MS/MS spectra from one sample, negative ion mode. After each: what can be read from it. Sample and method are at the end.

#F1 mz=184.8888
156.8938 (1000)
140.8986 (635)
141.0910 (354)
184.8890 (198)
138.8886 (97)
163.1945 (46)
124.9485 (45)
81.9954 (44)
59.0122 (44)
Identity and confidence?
Losses from the precursor: CO to 156.8938, CO2 to 140.8986. No formula scored well. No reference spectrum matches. Elutes at 26.1 min. Energy setting: 21.5.

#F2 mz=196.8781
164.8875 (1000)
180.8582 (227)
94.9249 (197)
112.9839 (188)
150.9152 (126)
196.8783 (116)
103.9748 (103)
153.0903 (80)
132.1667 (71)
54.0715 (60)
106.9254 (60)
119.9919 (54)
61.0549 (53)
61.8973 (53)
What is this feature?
Reads as inorganic or metal-containing ion. The spectrum may be mixed. Elutes at 26.2 min. Energy setting: 21.5.

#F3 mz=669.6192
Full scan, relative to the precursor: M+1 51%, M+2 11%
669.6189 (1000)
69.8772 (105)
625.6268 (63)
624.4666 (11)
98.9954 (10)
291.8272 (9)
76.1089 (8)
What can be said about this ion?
Reads as inorganic or metal-containing ion. Elutes at 26.2 min. Energy setting: 21.5.

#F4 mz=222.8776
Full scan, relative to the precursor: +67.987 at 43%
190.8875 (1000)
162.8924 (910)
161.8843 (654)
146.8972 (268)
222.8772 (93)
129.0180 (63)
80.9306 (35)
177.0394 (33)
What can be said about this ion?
Reads as inorganic or metal-containing ion. Elutes at 26.2 min. Energy setting: 21.5.

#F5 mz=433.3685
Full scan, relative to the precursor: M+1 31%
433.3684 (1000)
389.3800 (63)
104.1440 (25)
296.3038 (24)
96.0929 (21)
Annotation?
Composition C28H49O3-; not identified further. Elutes at 26.2 min. Energy setting: 21.5.

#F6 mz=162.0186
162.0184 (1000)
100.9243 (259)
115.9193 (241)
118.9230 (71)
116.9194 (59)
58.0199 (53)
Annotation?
Reads as inorganic or metal-containing ion. The spectrum may be mixed. Elutes at 26.2 min. Energy setting: 21.5.

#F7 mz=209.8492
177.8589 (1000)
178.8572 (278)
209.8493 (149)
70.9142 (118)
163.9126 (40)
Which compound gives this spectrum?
Reads as inorganic or metal-containing ion. This scan alone may not settle the call. Elutes at 26.2 min. Energy setting: 21.5.

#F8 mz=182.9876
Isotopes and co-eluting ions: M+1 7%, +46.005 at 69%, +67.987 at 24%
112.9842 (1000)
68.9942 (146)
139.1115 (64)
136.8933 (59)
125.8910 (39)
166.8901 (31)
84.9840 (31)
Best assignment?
Reads as inorganic or metal-containing ion. Elutes at 26.2 min. Energy setting: 21.5.

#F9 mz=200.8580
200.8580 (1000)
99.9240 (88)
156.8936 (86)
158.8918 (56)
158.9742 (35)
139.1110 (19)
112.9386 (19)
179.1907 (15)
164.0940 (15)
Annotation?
Reads as inorganic or metal-containing ion. Elutes at 26.2 min. Energy setting: 21.5.

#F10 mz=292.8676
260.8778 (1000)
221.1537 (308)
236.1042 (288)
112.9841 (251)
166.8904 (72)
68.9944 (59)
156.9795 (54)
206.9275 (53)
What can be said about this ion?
Reads as inorganic or metal-containing ion. Elutes at 26.1 min. Energy setting: 21.5.

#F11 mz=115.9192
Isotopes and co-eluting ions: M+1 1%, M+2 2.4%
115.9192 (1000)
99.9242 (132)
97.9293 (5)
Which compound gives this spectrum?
Reads as inorganic or metal-containing ion. This scan alone may not settle the call. Elutes at 26.2 min. Energy setting: 21.5.

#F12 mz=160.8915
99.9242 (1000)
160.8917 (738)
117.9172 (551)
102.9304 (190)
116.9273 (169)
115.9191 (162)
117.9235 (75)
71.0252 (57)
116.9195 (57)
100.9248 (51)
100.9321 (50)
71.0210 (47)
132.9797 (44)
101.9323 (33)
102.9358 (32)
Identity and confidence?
Reads as inorganic or metal-containing ion. The spectrum may be mixed. Elutes at 26.2 min. Energy setting: 21.5.

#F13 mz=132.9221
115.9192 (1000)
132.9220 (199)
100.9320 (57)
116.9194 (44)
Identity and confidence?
Reads as inorganic or metal-containing ion. This scan alone may not settle the call. Elutes at 26.2 min. Energy setting: 21.5.

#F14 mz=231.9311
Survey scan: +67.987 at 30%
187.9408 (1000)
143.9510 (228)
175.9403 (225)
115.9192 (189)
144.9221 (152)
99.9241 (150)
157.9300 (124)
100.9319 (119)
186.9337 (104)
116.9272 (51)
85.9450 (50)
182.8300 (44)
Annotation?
Reads as inorganic or metal-containing ion. Elutes at 26.1 min. Energy setting: 21.5.

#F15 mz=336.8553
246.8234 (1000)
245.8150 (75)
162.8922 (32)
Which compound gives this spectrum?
Reads as inorganic or metal-containing ion. Elutes at 26.2 min. Energy setting: 21.5.

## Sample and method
Organism or sample type: Solanum lycopersicum
Mass spectrometer: Thermo Q Exactive Plus Orbitrap
Sample metadata: method: C30 reversed phase, negative mode; material: roots; strain: Moneymaker; treatment: control (no waterlogging); extract: isopropanol/chloroform/methanol lipid extraction; chromatography: Reversed phase; Thermo Accucore C30 (150 x 2.1mm,2.6um)
Data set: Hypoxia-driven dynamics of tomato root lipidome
